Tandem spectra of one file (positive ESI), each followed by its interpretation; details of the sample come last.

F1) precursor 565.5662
strong (>30%): 281.295 [C18H37N2+] 282.278 [C18H36NO+] 309.326 [C20H41N2+] 310.309 [C20H40NO+]
medium (5-30%): 283.283 299.305 [C18H39N2O+] 311.314 327.337 [C20H43N2O+] 565.567 [C36H73N2O2+ precursor]
-> [M+H]+ of C36H72N2O2; probably N-[2-(hexadecanoylamino)ethyl]octadecanamide, CCCCCCCCCCCCCCCCCC(=O)NCCNC(=O)CCCCCCCCCCCCCCC or a near isomer. Class: Fatty Acyls. tR 360 s.
Ranked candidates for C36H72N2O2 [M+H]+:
- N-[2-(hexadecanoylamino)ethyl]octadecanamide, CCCCCCCCCCCCCCCCCC(=O)NCCNC(=O)CCCCCCCCCCCCCCC, p=73%
- none of these, p=27%

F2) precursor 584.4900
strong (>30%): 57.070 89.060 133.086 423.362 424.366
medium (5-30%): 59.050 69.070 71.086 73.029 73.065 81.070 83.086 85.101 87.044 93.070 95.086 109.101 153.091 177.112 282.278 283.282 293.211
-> By mass alone: 109.101 C8H13+, 95.086 C7H11+, 93.070 C7H9+, 89.060 C4H9O2+, 87.044 C4H7O2+, 85.101 C6H13+, 83.086 C6H11+, 81.070 C6H9+, 73.029 C3H5O2+, 71.086 C5H11+, 69.070 C5H9+, 59.050 C3H7O+, 57.070 C4H9+. Possible markers: 89.060 (polyethylene glycol unit). Formula: undetermined. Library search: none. tR 361 s.

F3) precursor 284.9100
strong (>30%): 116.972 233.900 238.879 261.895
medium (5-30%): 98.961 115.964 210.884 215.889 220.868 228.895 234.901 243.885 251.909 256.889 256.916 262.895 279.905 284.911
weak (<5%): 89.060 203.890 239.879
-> Likely inorganic or metal-containing ion. tR 361 s.

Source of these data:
Sample origin: Homo sapiens
Acquired on: Q Exactive
Material: arm skin swab
Method: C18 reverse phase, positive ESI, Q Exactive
Time: day 8
Extract: ethanol-water (9:1)
Tags: SEED, untargeted metabolomics, fecal
